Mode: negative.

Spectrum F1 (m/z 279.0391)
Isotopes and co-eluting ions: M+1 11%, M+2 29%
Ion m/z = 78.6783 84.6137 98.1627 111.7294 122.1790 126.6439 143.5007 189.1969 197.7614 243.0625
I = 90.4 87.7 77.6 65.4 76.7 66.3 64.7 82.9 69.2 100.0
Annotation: Ion formula probably C9H12ClN2O6-. Some main peaks are unassigned, so the spectrum may be mixed. Observed at 2.7 min. Energy setting: 77.

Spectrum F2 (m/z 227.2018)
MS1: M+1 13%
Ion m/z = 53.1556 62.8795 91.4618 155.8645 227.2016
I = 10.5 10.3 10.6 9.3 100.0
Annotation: Ion formula C14H27O2-; adduct and structure open. A better scan would help confirm this. Observed at 2.7 min. Energy setting: 77.

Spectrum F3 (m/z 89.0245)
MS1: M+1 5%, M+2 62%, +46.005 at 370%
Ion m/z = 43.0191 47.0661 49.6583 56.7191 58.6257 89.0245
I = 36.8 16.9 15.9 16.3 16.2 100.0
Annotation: Ion formula C3H5O3-; adduct and structure open. A better scan would help confirm this. Observed at 2.7 min. Energy setting: 77.

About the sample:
Source: Escherichia coli
Acquired on: Thermo Orbitrap Exploris 240
Preparation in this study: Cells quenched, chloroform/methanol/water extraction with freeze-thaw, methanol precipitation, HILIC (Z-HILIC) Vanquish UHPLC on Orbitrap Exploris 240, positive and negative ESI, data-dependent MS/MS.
Material: bacterial cell pellet
Time: 4 h
Strain: clinical isolate
Treatment: untreated growth control
Project: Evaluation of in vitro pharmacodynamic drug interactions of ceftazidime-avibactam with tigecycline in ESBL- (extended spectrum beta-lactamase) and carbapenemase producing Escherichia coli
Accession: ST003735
